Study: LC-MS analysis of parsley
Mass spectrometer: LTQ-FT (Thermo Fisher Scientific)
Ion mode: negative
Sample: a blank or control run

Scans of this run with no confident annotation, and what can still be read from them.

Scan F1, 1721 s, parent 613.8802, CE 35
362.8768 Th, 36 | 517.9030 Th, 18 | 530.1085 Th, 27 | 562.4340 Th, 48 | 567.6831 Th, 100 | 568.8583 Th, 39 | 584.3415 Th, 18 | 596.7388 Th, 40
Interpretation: Reads as inorganic or metal-containing ion. The spectrum may be mixed.

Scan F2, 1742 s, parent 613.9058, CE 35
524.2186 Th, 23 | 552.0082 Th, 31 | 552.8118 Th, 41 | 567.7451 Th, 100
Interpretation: Reads as inorganic or metal-containing ion.

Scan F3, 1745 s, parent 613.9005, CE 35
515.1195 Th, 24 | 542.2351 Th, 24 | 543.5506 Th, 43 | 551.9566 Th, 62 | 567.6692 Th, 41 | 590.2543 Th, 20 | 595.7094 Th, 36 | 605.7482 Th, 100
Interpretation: Reads as inorganic or metal-containing ion. The spectrum may be mixed.

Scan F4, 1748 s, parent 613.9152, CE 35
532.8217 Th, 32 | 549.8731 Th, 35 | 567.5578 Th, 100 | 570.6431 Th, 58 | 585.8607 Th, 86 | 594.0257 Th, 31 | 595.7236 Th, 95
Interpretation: Reads as inorganic or metal-containing ion. The spectrum may be mixed.

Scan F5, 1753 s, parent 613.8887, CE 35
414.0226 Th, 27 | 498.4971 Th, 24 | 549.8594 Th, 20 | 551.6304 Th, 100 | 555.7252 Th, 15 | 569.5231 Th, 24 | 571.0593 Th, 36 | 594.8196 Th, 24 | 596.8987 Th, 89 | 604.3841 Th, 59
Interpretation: Reads as inorganic or metal-containing ion. The spectrum may be mixed.

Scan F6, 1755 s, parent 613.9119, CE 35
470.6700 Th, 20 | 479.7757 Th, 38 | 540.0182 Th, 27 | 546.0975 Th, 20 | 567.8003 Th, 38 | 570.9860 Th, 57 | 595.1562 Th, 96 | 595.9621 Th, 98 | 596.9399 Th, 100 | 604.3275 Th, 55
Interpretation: Reads as inorganic or metal-containing ion. The spectrum may be mixed.

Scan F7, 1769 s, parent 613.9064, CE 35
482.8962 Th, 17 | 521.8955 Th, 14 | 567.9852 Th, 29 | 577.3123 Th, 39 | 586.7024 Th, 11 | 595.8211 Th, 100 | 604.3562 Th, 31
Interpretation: Reads as inorganic or metal-containing ion.

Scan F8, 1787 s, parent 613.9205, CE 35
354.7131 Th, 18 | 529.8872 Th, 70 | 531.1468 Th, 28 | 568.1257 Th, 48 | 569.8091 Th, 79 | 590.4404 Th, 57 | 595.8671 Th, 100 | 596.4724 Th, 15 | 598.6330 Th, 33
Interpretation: Reads as inorganic or metal-containing ion. The spectrum may be mixed.
